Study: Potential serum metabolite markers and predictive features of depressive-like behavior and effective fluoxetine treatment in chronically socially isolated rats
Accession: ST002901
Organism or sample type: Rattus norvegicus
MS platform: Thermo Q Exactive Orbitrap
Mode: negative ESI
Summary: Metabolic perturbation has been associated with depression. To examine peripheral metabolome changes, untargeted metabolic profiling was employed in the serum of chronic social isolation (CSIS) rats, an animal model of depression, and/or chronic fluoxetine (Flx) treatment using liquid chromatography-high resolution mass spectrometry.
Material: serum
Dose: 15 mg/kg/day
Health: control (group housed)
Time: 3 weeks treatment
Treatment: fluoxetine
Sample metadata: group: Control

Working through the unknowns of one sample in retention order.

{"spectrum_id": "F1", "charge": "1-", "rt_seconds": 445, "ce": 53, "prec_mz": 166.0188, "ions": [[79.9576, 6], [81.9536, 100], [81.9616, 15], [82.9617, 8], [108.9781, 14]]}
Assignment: Likely inorganic or metal-containing ion. (p = 0.80)

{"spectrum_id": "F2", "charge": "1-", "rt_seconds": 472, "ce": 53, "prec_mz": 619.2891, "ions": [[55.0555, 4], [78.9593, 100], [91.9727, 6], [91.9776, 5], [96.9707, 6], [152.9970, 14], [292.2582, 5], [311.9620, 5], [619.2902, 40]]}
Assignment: Tentatively the lipid LPI 20:4 (C29H49O12P, [M-H]-). (p = 0.56).
Assigned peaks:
- 619.2902 precursor
- 152.9970 C3H6O5P-
- 96.9707 H2O4P-
- 78.9593 O3P-

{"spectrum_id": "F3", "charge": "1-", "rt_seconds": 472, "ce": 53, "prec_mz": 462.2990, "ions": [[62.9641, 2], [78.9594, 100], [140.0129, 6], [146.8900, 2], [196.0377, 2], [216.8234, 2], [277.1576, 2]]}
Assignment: Probably LPE O-18:2, C23H46NO6P, as [M-H]-. (p = 0.79).
Assigned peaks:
- 140.0129 C2H7NO4P-
- 78.9594 O3P-

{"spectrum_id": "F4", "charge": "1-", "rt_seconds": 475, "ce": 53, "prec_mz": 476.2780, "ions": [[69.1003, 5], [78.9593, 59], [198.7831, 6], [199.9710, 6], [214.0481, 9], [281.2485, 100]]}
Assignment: Probably LPE 18:2, C23H44NO7P, as [M-H]-. (p = 0.83).
Assigned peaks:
- 281.2485 C18H33O2-
- 78.9593 O3P-

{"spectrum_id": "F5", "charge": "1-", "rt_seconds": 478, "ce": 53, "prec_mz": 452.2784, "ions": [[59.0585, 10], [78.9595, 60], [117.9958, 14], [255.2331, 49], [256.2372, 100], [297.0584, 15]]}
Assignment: Ion formula C21H43NO7P-; adduct and structure open. A better scan would help confirm this.

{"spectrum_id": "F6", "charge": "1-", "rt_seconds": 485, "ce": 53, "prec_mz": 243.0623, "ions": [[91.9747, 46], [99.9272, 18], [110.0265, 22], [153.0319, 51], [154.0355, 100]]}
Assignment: [M-H]- of C9H12N2O6, probably Pseudouridine, O=c1[nH]cc(C2OC(CO)C(O)C2O)c(=O)[nH]1. A better scan would help confirm this. (p = 0.86).
Assigned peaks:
- 154.0355 C3H8NO6- loss of C6H3N
- 153.0319 C6H5N2O3- loss of C3H6O3
Chance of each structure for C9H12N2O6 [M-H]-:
- 0.86 Pseudouridine, O=c1[nH]cc(C2OC(CO)C(O)C2O)c(=O)[nH]1
- 0.14 not listed

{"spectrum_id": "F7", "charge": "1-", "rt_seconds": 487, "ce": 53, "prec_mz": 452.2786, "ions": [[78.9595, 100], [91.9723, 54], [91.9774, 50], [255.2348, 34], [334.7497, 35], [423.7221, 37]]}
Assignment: Ion formula C21H43NO7P-; adduct and structure open. A better scan would help confirm this. Much of the strong signal is not assigned to this ion.

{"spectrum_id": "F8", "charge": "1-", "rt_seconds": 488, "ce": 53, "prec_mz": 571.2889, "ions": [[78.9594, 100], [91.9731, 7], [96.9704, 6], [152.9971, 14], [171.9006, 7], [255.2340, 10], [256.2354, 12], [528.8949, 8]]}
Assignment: Tentatively the lipid LPI 16:0 (C25H49O12P, [M-H]-). (p = 0.58).
Assigned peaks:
- 255.2340 C16H31O2-
- 152.9971 C3H6O5P-
- 96.9704 H2O4P-
- 78.9594 O3P-

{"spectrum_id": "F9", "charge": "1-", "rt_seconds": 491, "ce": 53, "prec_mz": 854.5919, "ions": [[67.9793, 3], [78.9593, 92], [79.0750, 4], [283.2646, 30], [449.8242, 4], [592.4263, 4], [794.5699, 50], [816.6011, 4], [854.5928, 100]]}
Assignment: Tentative composition C47H85NO10P-. (p = 0.77).
Assigned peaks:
- 854.5928 precursor
- 283.2646 C18H35O2-
- 78.9593 O3P-

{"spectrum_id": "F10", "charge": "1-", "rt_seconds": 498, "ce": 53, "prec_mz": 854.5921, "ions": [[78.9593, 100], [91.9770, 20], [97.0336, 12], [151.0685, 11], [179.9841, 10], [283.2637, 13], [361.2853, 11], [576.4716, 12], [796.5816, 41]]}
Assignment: Tentative composition C47H85NO10P-. A better scan would help confirm this. (p = 0.71).
Assigned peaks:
- 78.9593 O3P-

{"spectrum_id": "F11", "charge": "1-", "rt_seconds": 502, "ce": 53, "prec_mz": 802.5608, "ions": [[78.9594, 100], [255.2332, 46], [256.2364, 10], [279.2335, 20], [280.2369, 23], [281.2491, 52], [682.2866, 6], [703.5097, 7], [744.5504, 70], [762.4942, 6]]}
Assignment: Ion C43H81NO10P-, likely [M+HCOO]- of C42H80NO8P; structure open. A better scan would help confirm this. (p = 0.82).
Assigned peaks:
- 703.5097 C42H72O6P- loss of CH9NO4
- 281.2491 C18H33O2-
- 279.2335 C18H31O2-
- 255.2332 C16H31O2-
- 78.9594 O3P-

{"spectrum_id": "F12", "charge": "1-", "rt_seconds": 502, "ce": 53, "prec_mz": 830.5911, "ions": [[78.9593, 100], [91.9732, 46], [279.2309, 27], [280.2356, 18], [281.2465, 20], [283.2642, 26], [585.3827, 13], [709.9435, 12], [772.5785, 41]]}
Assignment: Ion formula C45H85NO10P-; adduct and structure open. A better scan would help confirm this.

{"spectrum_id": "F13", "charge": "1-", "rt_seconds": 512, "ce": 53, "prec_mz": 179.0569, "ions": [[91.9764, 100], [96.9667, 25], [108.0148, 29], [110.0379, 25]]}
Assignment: Tentative composition C7H7N4O2-. A better scan would help confirm this. Much of the strong signal is not assigned to this ion.

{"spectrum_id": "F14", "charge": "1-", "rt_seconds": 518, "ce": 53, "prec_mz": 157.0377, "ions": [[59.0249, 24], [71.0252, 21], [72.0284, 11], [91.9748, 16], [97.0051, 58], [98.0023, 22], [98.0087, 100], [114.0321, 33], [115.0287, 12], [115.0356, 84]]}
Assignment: Ion C4H5N4O3-, likely [M-H]- of C4H6N4O3; structure open. Much of the strong signal is not assigned to this ion.

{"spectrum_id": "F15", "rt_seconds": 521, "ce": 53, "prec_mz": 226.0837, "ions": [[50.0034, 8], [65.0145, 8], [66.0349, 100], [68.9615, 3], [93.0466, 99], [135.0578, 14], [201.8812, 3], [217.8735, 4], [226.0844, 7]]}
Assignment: [M-H]- of C9H13N3O4, probably Deoxycytidine, N=c1ccn(C2CC(O)C(CO)O2)c(O)n1. Likely class: Pyrimidine nucleosides. (p = 0.89).
Assigned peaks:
- 226.0844 precursor
- 93.0466 C5H5N2-
- 66.0349 C4H4N-
- 65.0145 C3HN2-
- 50.0034 C3N-
Chance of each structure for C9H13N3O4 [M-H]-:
- 0.89 Deoxycytidine, N=c1ccn(C2CC(O)C(CO)O2)c(O)n1
- 0.11 not listed

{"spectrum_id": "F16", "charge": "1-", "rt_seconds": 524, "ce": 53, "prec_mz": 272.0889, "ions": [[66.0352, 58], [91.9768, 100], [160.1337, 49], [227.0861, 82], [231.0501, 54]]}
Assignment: Tentative composition C10H14N3O6-. A better scan would help confirm this. Much of the strong signal is not assigned to this ion.

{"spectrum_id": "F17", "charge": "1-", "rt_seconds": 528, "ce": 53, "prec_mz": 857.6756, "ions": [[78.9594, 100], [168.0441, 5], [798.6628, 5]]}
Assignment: Tentatively the lipid SM 42:2;O2 (C47H93N2O6P, [M+HCOO]-). (p = 0.56).
Assigned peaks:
- 168.0441 C4H11NO4P-
- 78.9594 O3P-

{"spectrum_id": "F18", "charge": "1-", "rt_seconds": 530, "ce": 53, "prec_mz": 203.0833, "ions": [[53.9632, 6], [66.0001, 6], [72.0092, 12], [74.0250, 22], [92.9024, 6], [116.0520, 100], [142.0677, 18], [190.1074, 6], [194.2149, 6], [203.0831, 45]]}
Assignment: Unassigned.

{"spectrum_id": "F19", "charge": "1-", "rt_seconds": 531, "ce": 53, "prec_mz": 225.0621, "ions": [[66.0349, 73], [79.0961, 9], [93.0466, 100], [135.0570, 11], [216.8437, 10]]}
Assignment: Tentative composition C8H9N4O4-. Another ion of the same compound would help confirm this. (p = 0.80).
Assigned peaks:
- 135.0570 C7H7N2O- loss of CH2N2O3
- 93.0466 C5H5N2-
- 66.0349 C4H4N-

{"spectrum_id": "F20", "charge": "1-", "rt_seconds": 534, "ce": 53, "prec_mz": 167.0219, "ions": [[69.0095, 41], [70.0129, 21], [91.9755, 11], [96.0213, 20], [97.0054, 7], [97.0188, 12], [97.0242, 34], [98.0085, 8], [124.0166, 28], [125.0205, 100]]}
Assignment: Tentative composition C5H3N4O3-. Much of the strong signal is not assigned to this ion.

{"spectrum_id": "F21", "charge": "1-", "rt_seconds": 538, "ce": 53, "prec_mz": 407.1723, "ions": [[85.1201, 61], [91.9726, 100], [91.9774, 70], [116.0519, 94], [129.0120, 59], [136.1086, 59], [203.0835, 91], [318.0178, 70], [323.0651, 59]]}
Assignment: Ion formula C22H23N4O4-; adduct and structure open. Another ion of the same compound would help confirm this. Much of the strong signal is not assigned to this ion.

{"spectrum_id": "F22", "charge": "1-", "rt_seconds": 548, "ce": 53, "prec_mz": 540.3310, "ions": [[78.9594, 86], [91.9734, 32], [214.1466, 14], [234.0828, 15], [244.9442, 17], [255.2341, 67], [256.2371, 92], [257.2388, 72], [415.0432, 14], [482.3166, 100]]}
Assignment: Ion formula C25H51NO9P-; adduct and structure open. A better scan would help confirm this.

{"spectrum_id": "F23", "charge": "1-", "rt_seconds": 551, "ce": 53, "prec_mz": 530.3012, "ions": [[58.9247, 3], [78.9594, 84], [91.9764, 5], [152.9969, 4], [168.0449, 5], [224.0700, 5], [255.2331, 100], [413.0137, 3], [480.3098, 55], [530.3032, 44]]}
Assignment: Probably LPC 16:0, C24H50NO7P, as [M+Cl]-. (p = 0.83).
Assigned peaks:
- 530.3032 precursor
- 255.2331 C16H31O2-

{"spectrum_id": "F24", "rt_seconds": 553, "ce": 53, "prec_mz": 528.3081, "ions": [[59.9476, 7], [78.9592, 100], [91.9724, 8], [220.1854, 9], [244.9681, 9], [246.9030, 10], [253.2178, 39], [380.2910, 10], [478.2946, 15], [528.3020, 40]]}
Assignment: Tentative composition C27H47NO7P-. A better scan would help confirm this. (p = 0.71) The spectrum may be mixed.
Assigned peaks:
- 478.2946 C23H45NO7P- loss of C4H2
- 253.2178 C16H29O2-
- 78.9592 O3P-

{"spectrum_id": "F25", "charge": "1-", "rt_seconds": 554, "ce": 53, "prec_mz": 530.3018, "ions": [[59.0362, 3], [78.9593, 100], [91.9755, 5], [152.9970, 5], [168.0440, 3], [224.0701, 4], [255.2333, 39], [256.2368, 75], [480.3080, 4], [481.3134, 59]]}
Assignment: Tentatively the lipid LPC 16:0 (C24H50NO7P, [M+Cl]-). (p = 0.68).
Assigned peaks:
- 255.2333 C16H31O2-

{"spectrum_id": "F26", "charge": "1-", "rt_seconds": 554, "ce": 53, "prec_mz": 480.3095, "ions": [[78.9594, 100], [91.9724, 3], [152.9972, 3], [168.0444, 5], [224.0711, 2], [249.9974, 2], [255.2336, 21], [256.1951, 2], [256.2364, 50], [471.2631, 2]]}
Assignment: Tentative composition C23H47NO7P-. (p = 0.50).
Assigned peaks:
- 255.2336 C16H31O2-
- 168.0444 C4H11NO4P-
- 78.9594 O3P-

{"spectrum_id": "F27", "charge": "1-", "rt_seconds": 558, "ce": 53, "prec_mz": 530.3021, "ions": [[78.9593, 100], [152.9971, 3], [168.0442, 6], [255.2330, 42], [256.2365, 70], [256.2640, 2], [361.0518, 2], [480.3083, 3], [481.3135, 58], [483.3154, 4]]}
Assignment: Tentatively the lipid LPC 16:0 (C24H50NO7P, [M+Cl]-). (p = 0.68).
Assigned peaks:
- 255.2330 C16H31O2-

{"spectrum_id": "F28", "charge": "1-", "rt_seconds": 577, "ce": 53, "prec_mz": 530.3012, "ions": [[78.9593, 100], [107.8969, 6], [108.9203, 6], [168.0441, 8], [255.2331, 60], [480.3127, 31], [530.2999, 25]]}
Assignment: Probably LPC 16:0, C24H50NO7P, as [M+Cl]-. (p = 0.81).
Assigned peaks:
- 530.2999 precursor
- 255.2331 C16H31O2-

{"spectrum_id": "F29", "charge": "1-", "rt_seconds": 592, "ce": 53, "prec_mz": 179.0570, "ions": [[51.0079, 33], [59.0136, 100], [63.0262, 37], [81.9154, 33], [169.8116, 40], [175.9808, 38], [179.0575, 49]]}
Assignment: Ion formula C7H7N4O2-; adduct and structure open. A better scan would help confirm this. Much of the strong signal is not assigned to this ion.

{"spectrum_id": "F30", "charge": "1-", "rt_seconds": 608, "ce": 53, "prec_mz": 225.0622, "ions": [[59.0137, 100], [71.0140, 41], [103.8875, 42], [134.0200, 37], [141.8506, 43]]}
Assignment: Tentative composition C8H9N4O4-. Another ion of the same compound would help confirm this. (p = 0.89).
Assigned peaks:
- 71.0140 C3H3O2-
- 59.0137 C2H3O2-
